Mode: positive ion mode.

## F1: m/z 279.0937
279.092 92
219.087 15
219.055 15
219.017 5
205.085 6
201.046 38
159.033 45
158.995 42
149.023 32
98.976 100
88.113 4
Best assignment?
The ion is C18H16OP+. Some main peaks are unassigned, so the spectrum may be mixed. Elutes at 179 s.

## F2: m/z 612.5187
612.517 32 C36H70NO6+ precursor
595.490 62
577.482 100 C36H65O5+
559.469 36
541.462 4 C36H61O3+
435.347 18
405.374 19 C27H49O2+
391.358 11 C26H47O2+
375.364 4
317.268 4
315.252 13 C18H35O4+
297.241 13 C18H33O3+
281.248 4 C18H33O2+
279.233 45 C18H31O2+
261.221 3
185.117 4
Which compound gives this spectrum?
Ion C36H70NO6+, likely [M+NH4]+ of C36H66O6; structure open. Elutes at 153 s.

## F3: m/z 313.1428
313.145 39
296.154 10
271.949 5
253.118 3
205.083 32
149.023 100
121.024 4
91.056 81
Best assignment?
The ion is C19H21O4+. A better scan would help confirm this. Elutes at 179 s.

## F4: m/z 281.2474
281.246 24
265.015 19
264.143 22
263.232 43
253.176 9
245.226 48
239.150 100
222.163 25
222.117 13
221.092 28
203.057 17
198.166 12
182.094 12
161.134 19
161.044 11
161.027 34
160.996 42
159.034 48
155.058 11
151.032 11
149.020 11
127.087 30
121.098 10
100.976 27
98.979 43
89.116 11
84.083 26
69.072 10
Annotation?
Best ion formula, uncertain: C18H33O2+. Elutes at 179 s.

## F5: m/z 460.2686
460.270 100 C26H38NO6+ precursor
415.212 60 C24H31O6+
281.138 7 C15H21O5+
135.081 12 C9H11O+
119.086 40 C9H11+
107.086 2
What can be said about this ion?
Best ion formula, uncertain: C26H38NO6+. Elutes at 35 s.

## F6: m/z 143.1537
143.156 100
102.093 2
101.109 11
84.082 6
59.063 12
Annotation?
Best ion formula, uncertain: C8H19N2+. This spectrum alone may not be enough to confirm it. Elutes at 188 s.

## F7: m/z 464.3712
464.374 63 C28H50NO4+ precursor
447.347 100 C28H47O4+
429.333 43
411.325 35 C28H43O2+
401.345 13 C27H45O2+
393.317 9 C28H41O+
387.322 14
313.253 4
303.247 4
299.199 6
259.169 5
249.186 5 C16H25O2+
235.170 5 C15H23O2+
223.170 91 C14H23O2+
205.157 19
187.148 13 C14H19+
167.108 8
163.146 17
163.113 4 C11H15O+
153.095 5
149.096 13 C10H13O+
147.120 5
135.118 6
135.080 10 C9H11O+
131.086 4 C10H11+
121.103 6
107.086 8 C8H11+
95.087 7 C7H11+
Annotation?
Ion C28H50NO4+, likely [M+NH4]+ of C28H46O4; structure open. Elutes at 94 s.

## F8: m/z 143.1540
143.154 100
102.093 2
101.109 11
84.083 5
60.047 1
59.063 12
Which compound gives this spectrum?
Ion C8H19N2+, likely [M+H]+ of C8H18N2; structure open. Elutes at 178 s.

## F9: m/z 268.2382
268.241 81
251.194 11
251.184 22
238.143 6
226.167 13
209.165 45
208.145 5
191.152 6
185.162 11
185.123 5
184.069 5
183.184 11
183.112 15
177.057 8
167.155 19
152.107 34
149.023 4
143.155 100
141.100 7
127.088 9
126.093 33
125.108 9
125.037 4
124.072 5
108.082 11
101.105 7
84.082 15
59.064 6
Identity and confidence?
Mass differences fit C3H9N to 209.165. By mass alone: 167.155 C10H19N2+, 143.155 C8H19N2+, 125.108 C7H13N2+, 108.082 C7H10N+, 84.082 C5H10N+. Possible markers: 84.082 (lysine or pipecolate immonium). Candidate ion formulas, none certain: C15H30N3O+, score 0.22. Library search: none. Elutes at 171 s.

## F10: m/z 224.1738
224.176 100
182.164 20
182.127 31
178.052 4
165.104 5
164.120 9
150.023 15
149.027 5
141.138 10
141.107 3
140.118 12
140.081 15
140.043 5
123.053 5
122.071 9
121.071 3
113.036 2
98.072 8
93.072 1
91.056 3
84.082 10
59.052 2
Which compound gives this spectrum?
Mass differences fit C2H2O to 182.164, C3H6 to 182.127. By mass alone: 141.138 C8H17N2+, 140.118 C7H14N3+, 84.082 C5H10N+. Possible markers: 84.082 (lysine or pipecolate immonium). No formula scored well. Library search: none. Elutes at 186 s.

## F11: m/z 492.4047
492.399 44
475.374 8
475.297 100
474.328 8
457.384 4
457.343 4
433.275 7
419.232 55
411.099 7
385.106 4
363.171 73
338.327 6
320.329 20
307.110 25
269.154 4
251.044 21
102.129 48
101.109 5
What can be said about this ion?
Best ion formula, uncertain: C30H54NO4+. This spectrum alone may not be enough to confirm it. Elutes at 174 s.

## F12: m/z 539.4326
539.434 64 C32H59O6+ precursor
522.420 14
521.420 100 C32H57O5+
504.412 23
503.412 50 C32H55O4+
486.391 9
485.399 18 C32H53O3+
468.386 4
467.388 15 C32H51O2+
457.406 8 C31H53O2+
449.388 5
425.336 4
393.369 5
392.375 13
391.368 4
391.354 11
379.285 7 C23H39O4+
375.224 5
371.299 4
357.352 5 C26H45+
345.280 4
343.261 10
279.230 6
263.231 4
189.156 4
147.119 4
123.116 4
111.043 4
What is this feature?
Best ion formula, uncertain: C32H59O6+. Elutes at 92 s.
Candidates for C32H58O6 [M+H]+, with the chance of each: 13,20-dioxodotriacontanedioic acid, O=C(O)CCCCCCCCCCCC(=O)CCCCCCC(=O)CCCCCCCCCCCC(=O)O 13%; other 87%

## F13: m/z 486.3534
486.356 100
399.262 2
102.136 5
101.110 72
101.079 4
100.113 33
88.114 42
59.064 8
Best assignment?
Best ion formula, uncertain: C28H49NNaO4+. This ion alone may not settle the call. Elutes at 177 s.

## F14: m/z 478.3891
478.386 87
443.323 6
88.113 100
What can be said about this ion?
By mass alone: 88.113 C5H14N+. Candidate ion formulas, none certain: C29H52NO4+, score 0.54. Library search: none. Elutes at 171 s.

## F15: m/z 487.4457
487.444 82 C28H59N2O4+ precursor
485.901 4
102.128 100 C6H16N+
101.108 12 C5H13N2+
100.114 5
89.117 3
88.114 6
Best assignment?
Best ion formula, uncertain: C28H59N2O4+. This ion alone may not settle the call. Elutes at 180 s.

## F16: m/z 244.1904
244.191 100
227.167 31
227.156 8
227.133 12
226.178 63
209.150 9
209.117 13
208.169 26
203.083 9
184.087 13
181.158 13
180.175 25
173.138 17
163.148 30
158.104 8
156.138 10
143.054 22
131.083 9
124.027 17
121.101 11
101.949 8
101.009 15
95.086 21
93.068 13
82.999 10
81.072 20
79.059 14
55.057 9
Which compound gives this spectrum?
Ion C13H26NO3+, likely [M+H]+ of C13H25NO3; structure open. Elutes at 179 s.

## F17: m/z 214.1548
214.154 68 C10H20N3O2+ precursor
197.128 100 C10H17N2O2+
172.986 11
155.081 55 C7H11N2O2+
131.086 15
127.087 29 C6H11N2O+
113.952 3
113.033 83
88.115 5
85.040 17 C3H5N2O+
77.037 7
Which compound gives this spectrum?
Best ion formula, uncertain: C10H20N3O2+. Elutes at 181 s.

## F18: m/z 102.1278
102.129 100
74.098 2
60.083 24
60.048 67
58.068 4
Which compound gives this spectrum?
Best ion formula, uncertain: C6H16N+. Elutes at 114 s.

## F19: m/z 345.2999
345.300 40 C20H41O4+ precursor
328.217 4
328.185 7
328.082 41
327.289 100 C20H39O3+
327.066 6
283.257 4
271.263 6 C17H35O2+
262.980 6
253.250 19
181.013 7
109.100 3
97.102 4
95.087 5 C7H11+
81.072 4
71.089 3
Identity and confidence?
A weak lead: MG 17:0, C20H40O4, [M+H]+. A better scan would help confirm this. Elutes at 183 s.

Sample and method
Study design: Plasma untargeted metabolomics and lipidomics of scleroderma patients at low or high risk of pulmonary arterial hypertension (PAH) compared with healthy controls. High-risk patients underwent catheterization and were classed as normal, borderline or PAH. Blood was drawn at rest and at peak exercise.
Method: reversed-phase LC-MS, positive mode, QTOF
Run type: pooled QC
Title: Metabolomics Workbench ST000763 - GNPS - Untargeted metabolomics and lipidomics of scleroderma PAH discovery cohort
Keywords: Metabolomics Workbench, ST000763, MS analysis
